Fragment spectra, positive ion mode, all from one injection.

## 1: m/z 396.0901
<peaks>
> (130.0655 0.03) = C9H8N+
> (130.8268 0.03)
> (144.9459 0.03)
> (147.1180 0.04)
> (177.0549 0.23) = C10H9O3+
> (179.8307 0.03)
> (185.0443 0.05) = C8H9O5+
> (234.0368 0.25) = C9H9NNaO5+
> (244.9004 0.03)
> (396.0901 1.00) = precursor
</peaks>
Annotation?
[M+Na]+ of C15H19NO10; a weak lead is DIMBOA + O-Hex, COc1ccc2c(c1)OC(OC1OC(CO)C(O)C(O)C1O)C(=O)N2O or something close to it. Retention time: 1.0 min.
Structure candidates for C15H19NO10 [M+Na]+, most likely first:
0.69 DIMBOA + O-Hex, COc1ccc2c(c1)OC(OC1OC(CO)C(O)C(O)C1O)C(=O)N2O
0.07 COC(=O)CC(C=CC(=O)O)=C(C#N)OC1OC(CO)C(O)C(O)C1O
0.24 something else

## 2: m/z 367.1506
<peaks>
> (130.0651 0.22) = C9H8N+
> (144.0811 0.25) = C10H10N+
> (146.0619 0.28)
> (156.0809 0.28) = C11H10N+
> (188.0707 0.71) = C11H10NO2+
> (229.0972 1.00) = C13H13N2O2+
> (230.1037 0.18)
> (258.1126 0.27) = C15H16NO3+
> (332.1187 0.35)
> (349.1394 0.35) = C17H21N2O6+ (loss of H2O)
</peaks>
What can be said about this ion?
[M+H]+ of C17H22N2O7; probably 1-beta-D-Glucopyranosyl-L-tryptophan, NC(Cc1cn(C2OC(CO)C(O)C(O)C2O)c2ccccc12)C(=O)O or a near isomer. Retention time: 1.0 min.
Structure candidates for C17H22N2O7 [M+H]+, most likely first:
0.30 Tryptophan 2-C-mannoside, NC(Cc1c(C2OC(CO)C(O)C(O)C2O)[nH]c2ccccc12)C(=O)O
0.22 1-beta-D-Glucopyranosyl-L-tryptophan, NC(Cc1cn(C2OC(CO)C(O)C(O)C2O)c2ccccc12)C(=O)O
0.03 O=C(O)C1Cc2c([nH]c3ccccc23)C(C(O)C(O)C(O)C(O)CO)N1
0.45 something else

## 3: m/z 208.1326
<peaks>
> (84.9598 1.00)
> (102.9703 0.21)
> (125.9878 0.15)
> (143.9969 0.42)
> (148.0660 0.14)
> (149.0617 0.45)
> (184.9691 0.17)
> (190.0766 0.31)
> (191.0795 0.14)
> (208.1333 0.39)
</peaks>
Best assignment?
Ion formula probably C12H18NO2+. Much of the strong signal is not assigned to this ion. Retention time: 1.0 min.

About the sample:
Organism: Zea mays with Bacillus subtilis
Acquired on: Q-Exactive
Preparation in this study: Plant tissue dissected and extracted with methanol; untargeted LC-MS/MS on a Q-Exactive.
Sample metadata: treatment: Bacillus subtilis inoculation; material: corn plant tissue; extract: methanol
Data set: Corn-Bacillus Interaction V
Accession: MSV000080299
